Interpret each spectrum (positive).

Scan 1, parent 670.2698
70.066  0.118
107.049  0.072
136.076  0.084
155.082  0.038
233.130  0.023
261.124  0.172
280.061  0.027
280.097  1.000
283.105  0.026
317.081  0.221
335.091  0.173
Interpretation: Small ions: 136.076 C8H10NO+, 107.049 C7H7O+. No formula scored well. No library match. RT = 1.1 min

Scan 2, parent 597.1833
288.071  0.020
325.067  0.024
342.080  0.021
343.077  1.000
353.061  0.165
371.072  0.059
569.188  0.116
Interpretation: Precursor loses CO to 569.188. Candidate ion formulas, none certain: C28H29N4O11+ (100% of fragment height). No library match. RT = 1.9 min

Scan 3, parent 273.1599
69.034  0.153 C4H5O+
84.045  0.062 C4H6NO+ loss of C12H15NO
91.055  0.088 C7H7+ loss of C9H14N2O2
112.040  0.075 C5H6NO2+ loss of C11H15N
130.050  0.354
130.065  0.218 C9H8N+ loss of C7H13NO2
132.045  0.093 C8H6NO+ loss of C8H15NO
134.060  0.072 C8H8NO+ loss of C8H13NO
144.081  0.254 C10H10N+ loss of C6H11NO2
146.060  0.135 C9H8NO+ loss of C7H13NO
154.065  0.063 C11H8N+ loss of C5H13NO2
156.080  0.059 C11H10N+ loss of C5H11NO2
165.000  0.103
168.081  0.721 C12H10N+ loss of C4H11NO2
188.034  0.142
188.071  0.172 C11H10NO2+ loss of C5H11N
196.112  0.674 C14H14N+ loss of C2H7NO2
200.071  0.082 C12H10NO2+ loss of C4H11N
200.143  0.353 C14H18N+ loss of C2H3NO2
210.128  0.233 C15H16N+ loss of CH5NO2
213.079  0.075
214.086  0.241 C13H12NO2+ loss of C3H9N
227.118  0.152 C14H15N2O+ loss of C2H6O
238.123  0.075 C16H16NO+ loss of H2O + NH3
245.092  0.744
255.113  0.149
256.133  1.000 C16H18NO2+ loss of NH3
273.162  0.083 C16H21N2O2+ precursor
Interpretation: Likely formula C16H20N2O2 ([M+H]+, ion C16H21N2O2+). Confidence 0.87. RT = 2.2 min

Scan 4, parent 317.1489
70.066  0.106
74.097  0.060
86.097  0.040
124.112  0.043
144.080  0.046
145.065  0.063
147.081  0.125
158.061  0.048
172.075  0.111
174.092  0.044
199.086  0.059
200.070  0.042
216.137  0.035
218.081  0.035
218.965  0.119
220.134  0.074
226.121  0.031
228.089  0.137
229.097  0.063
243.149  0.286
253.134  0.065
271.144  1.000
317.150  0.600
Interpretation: Precursor loses CH2O2 to 271.144, C2H2O3 to 243.149. Small ions: 145.065 C10H9O+, 74.097 C4H12N+. Candidate ion formulas, none certain: C17H21N2O4+ (73% of fragment height). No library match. RT = 2.2 min

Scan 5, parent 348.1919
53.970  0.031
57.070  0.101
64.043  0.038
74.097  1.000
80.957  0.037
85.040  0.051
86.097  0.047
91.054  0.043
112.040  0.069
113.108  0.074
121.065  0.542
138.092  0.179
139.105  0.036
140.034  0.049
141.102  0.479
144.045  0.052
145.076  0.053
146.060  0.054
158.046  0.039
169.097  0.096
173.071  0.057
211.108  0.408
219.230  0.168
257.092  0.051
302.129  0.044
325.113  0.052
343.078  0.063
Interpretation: Small ions: 169.097 C8H13N2O2+, 145.076 C9H9N2+, 141.102 C7H13N2O+, 138.092 C8H12NO+, 121.065 C8H9O+, 113.108 C6H13N2+, 112.040 C5H6NO2+, 85.040 C3H5N2O+. No formula scored well. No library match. RT = 2.0 min

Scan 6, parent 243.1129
70.066  0.732 C4H8N+ loss of C10H7NO2
91.055  0.094 C7H7+ loss of C7H8N2O2
118.065  0.116 C8H8N+ loss of C6H7NO2
125.071  0.055 C6H9N2O+ loss of C8H6O
137.071  0.025
146.060  0.070 C9H8NO+ loss of C5H7NO
152.058  0.063
160.112  0.031
170.096  0.032
187.123  0.098 C12H15N2+ loss of C2O2
195.092  0.041 C13H11N2+ loss of CH4O2
215.118  1.000 C13H15N2O+ loss of CO
243.113  0.341 C14H15N2O2+ precursor
Interpretation: Likely formula C14H14N2O2 ([M+H]+, ion C14H15N2O2+). Likely class: Carboxylic acids and derivatives. Confidence 0.86. RT = 1.6 min.
Chance of each structure: O=C1NC(=Cc2ccccc2)C(=O)N2CCCC12 as [M+H]+, p=41%; cyclo(-L-Phe-D-6-Hyp), O=C1C(Cc2ccccc2)N=C(O)C2(O)CCCN12 as [M+H-H2O]+, p=10%; O=C1NC(C(O)c2ccccc2)C(=O)N2CCCC12 as [M+H-H2O]+, p=6%; Penicillatide B, O=C1NC(O)(Cc2ccccc2)C(=O)N2CCCC12 as [M+H-H2O]+, p=4%; not listed, p=39%

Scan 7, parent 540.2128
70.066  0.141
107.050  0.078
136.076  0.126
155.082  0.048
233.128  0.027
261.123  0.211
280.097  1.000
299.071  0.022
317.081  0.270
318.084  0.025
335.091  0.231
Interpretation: Small ions: 136.076 C8H10NO+, 107.050 C7H7O+, 70.066 C4H8N+. Candidate ion formulas, none certain: C31H30N3O6+ (81% of fragment height). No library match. RT = 1.1 min

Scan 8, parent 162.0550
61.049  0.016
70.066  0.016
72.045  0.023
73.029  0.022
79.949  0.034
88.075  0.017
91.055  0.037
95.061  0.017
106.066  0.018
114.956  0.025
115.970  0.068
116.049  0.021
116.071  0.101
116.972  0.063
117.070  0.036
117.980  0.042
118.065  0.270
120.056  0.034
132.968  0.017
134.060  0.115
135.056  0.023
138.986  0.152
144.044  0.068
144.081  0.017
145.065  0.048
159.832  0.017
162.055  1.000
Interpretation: Likely formula C9H7NO2 ([M+H]+, ion C9H8NO2+). RT = 0.8 min

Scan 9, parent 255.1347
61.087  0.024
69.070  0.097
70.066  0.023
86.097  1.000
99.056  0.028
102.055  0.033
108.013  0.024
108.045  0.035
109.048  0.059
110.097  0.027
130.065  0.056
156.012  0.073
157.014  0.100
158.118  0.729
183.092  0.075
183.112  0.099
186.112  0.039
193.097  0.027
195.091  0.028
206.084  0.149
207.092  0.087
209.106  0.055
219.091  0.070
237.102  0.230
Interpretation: Small ions: 158.118 C8H16NO2+, 86.097 C5H12N+, 69.070 C5H9+. Candidate ion formulas, none certain: C12H19N2O4+ (49% of fragment height). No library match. RT = 1.6 min

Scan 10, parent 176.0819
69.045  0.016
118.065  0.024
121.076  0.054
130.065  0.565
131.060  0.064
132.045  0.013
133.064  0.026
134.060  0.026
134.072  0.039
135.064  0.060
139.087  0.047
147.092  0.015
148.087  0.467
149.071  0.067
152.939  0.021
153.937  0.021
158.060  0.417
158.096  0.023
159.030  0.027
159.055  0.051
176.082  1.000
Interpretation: The ion is C9H10N3O+. RT = 0.6 min

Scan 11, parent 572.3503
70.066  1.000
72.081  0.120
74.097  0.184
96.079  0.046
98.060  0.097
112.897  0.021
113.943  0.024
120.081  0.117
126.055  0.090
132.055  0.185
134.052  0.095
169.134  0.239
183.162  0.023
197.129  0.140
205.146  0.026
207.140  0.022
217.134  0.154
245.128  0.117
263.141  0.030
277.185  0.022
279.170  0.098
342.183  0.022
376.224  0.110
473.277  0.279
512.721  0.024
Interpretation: Small ions: 169.134 C9H17N2O+, 132.055 C7H6N3+, 126.055 C6H8NO2+, 120.081 C8H10N+, 98.060 C5H8NO+. No formula scored well. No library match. RT = 2.5 min

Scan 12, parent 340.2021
70.066  0.040 C4H8N+
74.097  0.047 C4H12N+
130.065  0.029
160.076  0.070 C10H10NO+ loss of C10H16N2O
181.077  0.024
181.097  0.051 C9H13N2O2+ loss of C11H13N
181.134  1.000 C10H17N2O+ loss of C10H9NO
205.061  0.112
219.814  0.034
223.087  0.126 C14H11N2O+ loss of C6H15NO
237.066  0.022
322.155  0.030
Interpretation: Ion formula probably C20H26N3O2+. Confidence 0.58. RT = 3.1 min

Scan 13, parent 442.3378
57.034  0.098 C3H5O+
59.050  1.000 C3H7O+
74.097  0.186
81.961  0.042
117.091  0.238 C6H13O2+
136.103  0.042
175.133  0.059 C9H19O3+
234.101  0.044
303.330  0.118
406.033  0.044
Interpretation: Tentatively PPG (7), CC(O)COC(C)COC(C)COC(C)COC(C)COC(C)COC(C)CO (C21H44O8, [M+NH4]+). Confidence 0.59. RT = 3.2 min.
Chance of each structure for C21H44O8 [M+NH4]+: PPG (7), CC(O)COC(C)COC(C)COC(C)COC(C)COC(C)COC(C)CO, p=59%; CC(O)COCC(C)OCC(C)OCC(C)OCC(C)OCC(C)OCC(C)O, p=7%; not listed, p=34%

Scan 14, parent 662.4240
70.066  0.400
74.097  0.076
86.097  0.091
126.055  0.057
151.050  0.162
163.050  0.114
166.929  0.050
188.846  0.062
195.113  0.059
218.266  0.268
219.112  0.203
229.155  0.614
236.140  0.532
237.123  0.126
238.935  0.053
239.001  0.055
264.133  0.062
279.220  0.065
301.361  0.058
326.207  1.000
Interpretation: Small ions: 86.097 C5H12N+, 74.097 C4H12N+. No formula scored well. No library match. RT = 3.1 min

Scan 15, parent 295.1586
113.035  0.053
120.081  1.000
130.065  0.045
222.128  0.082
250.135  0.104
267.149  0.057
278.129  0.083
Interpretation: Small ions: 120.081 C8H10N+. Candidate ion formulas, none certain: C14H23N4OS+ (56% of fragment height). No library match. RT = 2.6 min

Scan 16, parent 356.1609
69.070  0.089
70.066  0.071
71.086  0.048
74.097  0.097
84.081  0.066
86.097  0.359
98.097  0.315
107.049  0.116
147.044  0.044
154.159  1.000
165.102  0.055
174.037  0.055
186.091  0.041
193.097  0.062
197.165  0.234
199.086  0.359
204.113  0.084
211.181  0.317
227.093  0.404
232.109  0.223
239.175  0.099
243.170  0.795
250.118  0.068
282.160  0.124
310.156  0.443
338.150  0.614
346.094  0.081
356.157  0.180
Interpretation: The ion is C19H22N3O4+. A better scan would help confirm this. RT = 2.3 min

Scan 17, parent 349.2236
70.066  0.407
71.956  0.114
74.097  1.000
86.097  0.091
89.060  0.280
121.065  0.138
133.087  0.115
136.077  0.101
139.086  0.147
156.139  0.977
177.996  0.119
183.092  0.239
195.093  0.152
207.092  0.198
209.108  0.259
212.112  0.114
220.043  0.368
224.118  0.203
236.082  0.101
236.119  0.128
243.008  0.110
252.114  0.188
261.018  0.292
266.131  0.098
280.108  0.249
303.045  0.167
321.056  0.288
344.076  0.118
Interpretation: Small ions: 156.139 C9H18NO+, 139.086 C7H11N2O+, 133.087 C6H13O3+, 121.065 C8H9O+, 89.060 C4H9O2+, 86.097 C5H12N+. No formula scored well. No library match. RT = 1.9 min

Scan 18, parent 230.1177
57.071  0.144 C4H9+ loss of C10H7NO2
69.034  0.036
85.065  0.185 C5H9O+ loss of C9H7NO
105.070  0.294 C8H9+ loss of C6H7NO2
106.074  0.029
118.065  0.034
156.081  0.031
160.112  0.054 C11H14N+ loss of C3H2O2
170.060  0.108 C11H8NO+ loss of C3H8O
182.100  0.068
184.094  0.030
184.112  0.046 C13H14N+ loss of CH2O2
188.107  0.144 C12H14NO+ loss of C2H2O
202.123  0.035
212.071  0.032
212.107  1.000 C14H14NO+ loss of H2O
212.130  0.035
213.091  0.056 C14H13O2+ loss of NH3
221.885  0.067
230.118  0.207 C14H16NO2+ precursor
Interpretation: Likely formula C14H15NO2 ([M+H]+, ion C14H16NO2+). Confidence 0.86. RT = 2.5 min.
Chance of each structure for C14H15NO2 [M+H]+: 1-(1H-indol-3-yl)-4-methylpentane-1,2-dione, CC(C)CC(=O)C(=O)c1c[nH]c2ccccc12, p=6%; C#Cc1ccccc1NC(=O)CCCC(C)=O (in silico), p=4%; not listed, p=90%

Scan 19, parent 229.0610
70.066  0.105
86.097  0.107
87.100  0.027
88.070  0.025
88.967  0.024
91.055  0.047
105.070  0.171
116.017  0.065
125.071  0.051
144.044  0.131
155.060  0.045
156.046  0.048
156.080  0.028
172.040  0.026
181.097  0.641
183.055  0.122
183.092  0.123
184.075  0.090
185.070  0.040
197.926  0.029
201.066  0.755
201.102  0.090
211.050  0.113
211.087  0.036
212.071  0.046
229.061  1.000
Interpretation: Likely formula C12H8N2O3 ([M+H]+, ion C12H9N2O3+). RT = 2.5 min

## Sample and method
Source: Bacillus subtilis
Treatment: sulfadimethoxine
Data set: ChemProp2-Xenobiotic Metabolism
